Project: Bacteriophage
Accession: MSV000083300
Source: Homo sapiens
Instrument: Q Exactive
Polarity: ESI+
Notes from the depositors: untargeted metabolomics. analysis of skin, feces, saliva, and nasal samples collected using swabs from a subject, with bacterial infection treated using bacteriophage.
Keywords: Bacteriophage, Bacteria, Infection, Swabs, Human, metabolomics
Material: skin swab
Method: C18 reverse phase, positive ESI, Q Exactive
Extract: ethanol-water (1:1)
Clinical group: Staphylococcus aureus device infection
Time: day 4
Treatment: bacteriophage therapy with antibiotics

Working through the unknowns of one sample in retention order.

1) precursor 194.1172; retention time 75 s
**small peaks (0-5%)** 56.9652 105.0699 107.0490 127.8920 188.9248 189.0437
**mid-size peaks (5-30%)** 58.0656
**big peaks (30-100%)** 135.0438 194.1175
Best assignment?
Likely formula C11H16NO2 ([M]+, ion C11H16NO2+). Confidence 0.87.
Possible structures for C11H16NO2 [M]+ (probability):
  (4-carboxyphenyl)methyl-trimethylazanium, C[N+](C)(C)Cc1ccc(C(=O)O)cc1 (0.51)
  (3-carboxyphenyl)methyl-trimethylazanium, C[N+](C)(C)Cc1cccc(C(=O)O)c1 (0.06)
  not listed (0.43)
Peak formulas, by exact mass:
  58.0656 = C3H8N+
  105.0699 = C8H9+
  107.0490 = C7H7O+
  135.0438 = C8H7O2+
  194.1175 = C11H16NO2+ (precursor)

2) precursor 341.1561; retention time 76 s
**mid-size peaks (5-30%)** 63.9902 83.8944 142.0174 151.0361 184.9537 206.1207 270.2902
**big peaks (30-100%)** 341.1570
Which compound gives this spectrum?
Best ion formula, uncertain: C15H26NaO7+. A better scan would help confirm this.

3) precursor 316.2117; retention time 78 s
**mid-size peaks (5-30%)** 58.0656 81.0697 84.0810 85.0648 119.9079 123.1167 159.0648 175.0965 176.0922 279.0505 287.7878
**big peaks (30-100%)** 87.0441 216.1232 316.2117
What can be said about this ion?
Composition C16H30NO5+; not identified further. A better scan would help confirm this. Confidence 0.97.
Possible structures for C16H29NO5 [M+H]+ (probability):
  COC(=O)CCC(=O)OCCN1C(C)(C)CC(O)CC1(C)C (0.19)
  CC1(C)CC(O)CC(C)(C)N1CCOC(=O)CCCC(=O)O (in silico) (0.05)
  C=C(CC(=O)OC)OOCCN1C(C)(C)CC(O)CC1(C)C (0.05)
  COC(=O)CCC(=O)OCCN1C(C)(C)CCC(O)C1(C)C (0.04)
  not listed (0.67)
Peak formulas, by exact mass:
  58.0656 = C3H8N+
  81.0697 = C6H9+
  84.0810 = C5H10N+
  85.0648 = C5H9O+
  87.0441 = C4H7O2+
  123.1167 = C9H15+
  159.0648 = C7H11O4+
  175.0965 = C8H15O4+
  176.0922 = C7H14NO4+
  216.1232 = C10H18NO4+
  316.2117 = C16H30NO5+ (precursor)

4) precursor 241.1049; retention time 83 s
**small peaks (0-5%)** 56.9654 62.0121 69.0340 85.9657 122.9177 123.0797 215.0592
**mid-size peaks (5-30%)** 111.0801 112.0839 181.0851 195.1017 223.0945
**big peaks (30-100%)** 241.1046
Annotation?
Best ion formula, uncertain: C10H18NaO5+. A better scan would help confirm this. Confidence 0.87.
Peak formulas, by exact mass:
  69.0340 = C4H5O+
  111.0801 = C7H11O+
  123.0797 = C8H11O+
  181.0851 = C10H13O3+
  223.0945 = C10H16NaO4+
  241.1046 = C10H18NaO5+ (precursor)

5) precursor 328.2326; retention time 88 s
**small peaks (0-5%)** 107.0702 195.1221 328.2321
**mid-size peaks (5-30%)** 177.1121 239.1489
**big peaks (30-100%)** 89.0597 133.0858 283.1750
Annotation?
[M+NH4]+ of C14H30O7; best candidate, uncertain: CCOCCOCCOCCOCCOCCOCCO. Confidence 0.63.
Possible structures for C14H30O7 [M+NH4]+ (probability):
  CCOCCOCCOCCOCCOCCOCCO (0.63)
  not listed (0.37)
Peak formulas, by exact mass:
  89.0597 = C4H9O2+
  133.0858 = C6H13O3+
  177.1121 = C8H17O4+
  195.1221 = C8H19O5+
  239.1489 = C10H23O6+
  283.1750 = C12H27O7+
  328.2321 = C14H34NO7+ (precursor)

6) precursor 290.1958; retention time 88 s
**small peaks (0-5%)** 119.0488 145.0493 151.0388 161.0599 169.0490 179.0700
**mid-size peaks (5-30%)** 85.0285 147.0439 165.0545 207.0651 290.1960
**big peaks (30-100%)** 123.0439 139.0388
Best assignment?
Fragments with one fitting formula: 85.0285 C4H5O2+. No formula scored well. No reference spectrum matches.

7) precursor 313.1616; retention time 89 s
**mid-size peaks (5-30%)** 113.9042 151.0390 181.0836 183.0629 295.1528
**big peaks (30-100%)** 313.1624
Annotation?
Best ion formula, uncertain: C14H26NaO6+. A better scan would help confirm this. Confidence 0.87.
Peak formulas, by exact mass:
  151.0390 = C8H7O3+
  181.0836 = C8H14NaO3+
  183.0629 = C7H12NaO4+
  313.1624 = C14H26NaO6+ (precursor)

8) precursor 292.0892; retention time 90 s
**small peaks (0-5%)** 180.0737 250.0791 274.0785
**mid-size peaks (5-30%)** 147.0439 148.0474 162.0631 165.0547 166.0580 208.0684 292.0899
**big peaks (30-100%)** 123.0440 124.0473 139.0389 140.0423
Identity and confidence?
Composition C15H15O6+; not identified further. The selected precursor is its M+1 isotope peak.

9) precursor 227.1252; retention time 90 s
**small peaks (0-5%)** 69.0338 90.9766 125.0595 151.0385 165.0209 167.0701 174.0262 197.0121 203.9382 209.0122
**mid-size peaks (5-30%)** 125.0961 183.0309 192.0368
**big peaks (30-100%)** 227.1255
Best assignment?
No formula scored well. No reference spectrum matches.

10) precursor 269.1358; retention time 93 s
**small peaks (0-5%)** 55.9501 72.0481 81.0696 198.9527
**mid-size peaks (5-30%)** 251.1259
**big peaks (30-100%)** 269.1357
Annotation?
Best ion formula, uncertain: C12H22NaO5+. Confidence 0.88.
Peak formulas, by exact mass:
  81.0696 = C6H9+
  251.1259 = C12H20NaO4+
  269.1357 = C12H22NaO5+ (precursor)

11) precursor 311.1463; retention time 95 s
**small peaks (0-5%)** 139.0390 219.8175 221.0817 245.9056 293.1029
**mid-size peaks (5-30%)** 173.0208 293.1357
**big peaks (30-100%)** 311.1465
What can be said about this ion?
Best ion formula, uncertain: C14H24NaO6+.

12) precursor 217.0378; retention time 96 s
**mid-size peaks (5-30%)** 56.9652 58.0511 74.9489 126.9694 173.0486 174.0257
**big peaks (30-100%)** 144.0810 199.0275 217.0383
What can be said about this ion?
Neutral losses: H2O to 199.0275, CO2 to 173.0486. No formula scored well. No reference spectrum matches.

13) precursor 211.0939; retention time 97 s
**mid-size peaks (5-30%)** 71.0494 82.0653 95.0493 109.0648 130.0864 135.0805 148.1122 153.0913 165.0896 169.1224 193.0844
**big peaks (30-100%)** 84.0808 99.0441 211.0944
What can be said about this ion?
Neutral losses: H2O to 193.0844, CH2O2 to 165.0896. Fragments with one fitting formula: 130.0864 C6H12NO2+, 99.0441 C5H7O2+, 82.0653 C5H8N+, 71.0494 C4H7O+. No formula scored well. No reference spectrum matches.

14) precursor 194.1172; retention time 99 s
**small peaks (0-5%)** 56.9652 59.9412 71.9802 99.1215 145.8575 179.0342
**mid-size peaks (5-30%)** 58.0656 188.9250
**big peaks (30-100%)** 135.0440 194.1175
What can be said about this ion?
[M]+ of C11H16NO2; best candidate, uncertain: (4-carboxyphenyl)methyl-trimethylazanium, C[N+](C)(C)Cc1ccc(C(=O)O)cc1. Confidence 0.64.
Possible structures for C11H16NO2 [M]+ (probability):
  (4-carboxyphenyl)methyl-trimethylazanium, C[N+](C)(C)Cc1ccc(C(=O)O)cc1 (0.64)
  (3-carboxyphenyl)methyl-trimethylazanium, C[N+](C)(C)Cc1cccc(C(=O)O)c1 (0.03)
  not listed (0.33)
Peak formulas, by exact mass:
  58.0656 = C3H8N+
  135.0440 = C8H7O2+
  194.1175 = C11H16NO2+ (precursor)

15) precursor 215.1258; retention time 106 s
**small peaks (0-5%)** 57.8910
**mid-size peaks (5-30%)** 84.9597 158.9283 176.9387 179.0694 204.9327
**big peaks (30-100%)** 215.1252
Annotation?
Reads as inorganic or metal-containing ion. Confidence 0.80.

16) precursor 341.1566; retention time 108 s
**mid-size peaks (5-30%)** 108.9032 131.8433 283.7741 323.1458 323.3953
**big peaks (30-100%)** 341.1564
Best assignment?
Best ion formula, uncertain: C15H26NaO7+. A better scan would help confirm this.

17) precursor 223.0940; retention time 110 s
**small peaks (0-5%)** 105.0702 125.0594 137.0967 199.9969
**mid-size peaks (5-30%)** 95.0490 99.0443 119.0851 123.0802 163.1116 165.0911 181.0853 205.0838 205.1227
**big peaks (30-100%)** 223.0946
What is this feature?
Best ion formula, uncertain: C10H16NaO4+. Confidence 0.55.
Peak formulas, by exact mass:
  95.0490 = C6H7O+
  99.0443 = C5H7O2+
  105.0702 = C8H9+
  119.0851 = C9H11+
  123.0802 = C8H11O+
  125.0594 = C7H9O2+
  137.0967 = C9H13O+
  165.0911 = C10H13O2+
  181.0853 = C10H13O3+
  205.0838 = C10H14NaO3+
  223.0946 = C10H16NaO4+ (precursor)

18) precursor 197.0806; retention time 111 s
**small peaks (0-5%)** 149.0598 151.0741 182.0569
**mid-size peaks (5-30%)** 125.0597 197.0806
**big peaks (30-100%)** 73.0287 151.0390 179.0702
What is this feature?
[M+H]+ of C10H12O4; best candidate, uncertain: beta-Hydroxypropiovanillone, COc1cc(C(=O)CCO)ccc1O. Confidence 0.57.
Possible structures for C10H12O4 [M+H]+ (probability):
  beta-Hydroxypropiovanillone, COc1cc(C(=O)CCO)ccc1O (0.57)
  3-hydroxy-1-(3-hydroxy-4-methoxyphenyl)propan-1-one, COc1ccc(C(=O)CCO)cc1O (0.03)
  not listed (0.40)
Peak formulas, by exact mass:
  73.0287 = C3H5O2+
  125.0597 = C7H9O2+
  151.0390 = C8H7O3+
  179.0702 = C10H11O3+
  197.0806 = C10H13O4+ (precursor)

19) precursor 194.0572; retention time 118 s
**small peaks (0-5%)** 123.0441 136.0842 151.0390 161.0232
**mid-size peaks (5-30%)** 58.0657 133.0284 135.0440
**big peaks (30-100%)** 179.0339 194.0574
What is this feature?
Probably not a sample metabolite as such: calcium adduct ion, CaC4H14N2O4+. Confidence 0.63.

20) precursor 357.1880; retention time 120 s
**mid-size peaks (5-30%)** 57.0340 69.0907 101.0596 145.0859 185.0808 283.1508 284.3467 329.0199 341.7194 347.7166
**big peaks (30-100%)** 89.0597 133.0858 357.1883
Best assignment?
Best ion formula, uncertain: C16H30NaO7+. A better scan would help confirm this. Confidence 0.72.
Peak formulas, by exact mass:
  57.0340 = C3H5O+
  89.0597 = C4H9O2+
  101.0596 = C5H9O2+
  133.0858 = C6H13O3+
  145.0859 = C7H13O3+
  185.0808 = C9H13O4+
  283.1508 = C13H24NaO5+
  357.1883 = C16H30NaO7+ (precursor)

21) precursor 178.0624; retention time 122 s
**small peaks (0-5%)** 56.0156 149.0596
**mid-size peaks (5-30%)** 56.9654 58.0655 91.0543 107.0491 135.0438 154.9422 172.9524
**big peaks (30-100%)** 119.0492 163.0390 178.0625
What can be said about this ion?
Probably not a sample metabolite as such: calcium adduct ion, CaC4H14N2O3+. Confidence 0.57.

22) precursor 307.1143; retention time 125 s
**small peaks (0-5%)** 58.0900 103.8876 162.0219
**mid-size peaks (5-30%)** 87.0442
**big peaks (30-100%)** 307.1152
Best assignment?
Likely formula C14H20O6 ([M+Na]+, ion C14H20NaO6+). A better scan would help confirm this. Confidence 0.89.
Peak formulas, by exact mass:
  87.0442 = C4H7O2+
  307.1152 = C14H20NaO6+ (precursor)

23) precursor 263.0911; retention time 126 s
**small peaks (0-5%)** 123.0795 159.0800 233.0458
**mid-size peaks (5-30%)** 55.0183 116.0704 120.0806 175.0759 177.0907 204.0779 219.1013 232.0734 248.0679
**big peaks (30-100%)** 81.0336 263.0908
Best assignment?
Neutral losses: CO2 to 219.1013, C3H2O3 to 177.0907. Fragments with one fitting formula: 159.0800 C11H11O+, 120.0806 C8H10N+, 116.0704 C5H10NO2+, 81.0336 C5H5O+. No formula scored well. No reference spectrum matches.

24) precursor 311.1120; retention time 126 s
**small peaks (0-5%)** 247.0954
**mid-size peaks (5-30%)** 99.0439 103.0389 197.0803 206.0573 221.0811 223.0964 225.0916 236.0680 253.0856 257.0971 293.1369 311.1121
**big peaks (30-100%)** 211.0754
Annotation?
Best ion formula, uncertain: C15H19O7+. Confidence 0.78.
Peak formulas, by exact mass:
  99.0439 = C5H7O2+
  103.0389 = C4H7O3+
  197.0803 = C10H13O4+
  211.0754 = C14H11O2+
  221.0811 = C12H13O4+
  223.0964 = C12H15O4+
  311.1121 = C15H19O7+ (precursor)

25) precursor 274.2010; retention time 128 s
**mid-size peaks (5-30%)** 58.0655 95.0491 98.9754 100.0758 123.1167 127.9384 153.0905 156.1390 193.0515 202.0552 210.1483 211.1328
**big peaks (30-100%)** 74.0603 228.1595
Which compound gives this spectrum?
Neutral losses: C2H6O to 228.1595. Formula candidates: C14H28NO4+, score 0.57. Assuming C14H28NO4+: peaks explained: 228.1595 C12H22NO3+, 211.1328 C12H19O3+, 210.1483 C12H20NO2+, 156.1390 C9H18NO+, 123.1167 C9H15+, 100.0758 C5H10NO+, 95.0491 C6H7O+, 74.0603 C3H8NO+, 58.0655 C3H8N+. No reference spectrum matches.

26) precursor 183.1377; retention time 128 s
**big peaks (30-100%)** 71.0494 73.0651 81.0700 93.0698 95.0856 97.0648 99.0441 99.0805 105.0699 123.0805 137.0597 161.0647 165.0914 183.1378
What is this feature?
Likely formula C11H18O2 ([M+H]+, ion C11H19O2+). Confidence 0.81.
Peak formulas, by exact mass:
  71.0494 = C4H7O+
  73.0651 = C4H9O+
  81.0700 = C6H9+
  93.0698 = C7H9+
  95.0856 = C7H11+
  97.0648 = C6H9O+
  99.0441 = C5H7O2+
  99.0805 = C6H11O+
  105.0699 = C8H9+
  123.0805 = C8H11O+
  183.1378 = C11H19O2+ (precursor)

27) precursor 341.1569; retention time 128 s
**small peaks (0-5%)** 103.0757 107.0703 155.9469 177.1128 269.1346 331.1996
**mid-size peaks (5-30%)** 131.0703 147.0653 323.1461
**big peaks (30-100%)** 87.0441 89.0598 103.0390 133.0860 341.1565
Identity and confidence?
Best ion formula, uncertain: C15H26NaO7+. Another ion of the same compound would help confirm this. Confidence 0.80.
Peak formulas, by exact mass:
  87.0441 = C4H7O2+
  89.0598 = C4H9O2+
  103.0390 = C4H7O3+
  103.0757 = C5H11O2+
  107.0703 = C4H11O3+
  131.0703 = C6H11O3+
  133.0860 = C6H13O3+
  147.0653 = C6H11O4+
  177.1128 = C8H17O4+
  323.1461 = C15H24NaO6+
  341.1565 = C15H26NaO7+ (precursor)

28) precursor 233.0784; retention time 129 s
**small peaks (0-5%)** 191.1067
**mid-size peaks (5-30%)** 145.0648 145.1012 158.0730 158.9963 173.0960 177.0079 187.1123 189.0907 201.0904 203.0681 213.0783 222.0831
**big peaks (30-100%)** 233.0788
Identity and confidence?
Best ion formula, uncertain: C11H14NaO4+. A better scan would help confirm this.

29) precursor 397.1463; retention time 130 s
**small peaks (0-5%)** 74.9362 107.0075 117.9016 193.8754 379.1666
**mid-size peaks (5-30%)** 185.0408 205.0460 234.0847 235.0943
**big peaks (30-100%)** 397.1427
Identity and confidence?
Neutral losses: C6H10O5 to 235.0943. No formula scored well. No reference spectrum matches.
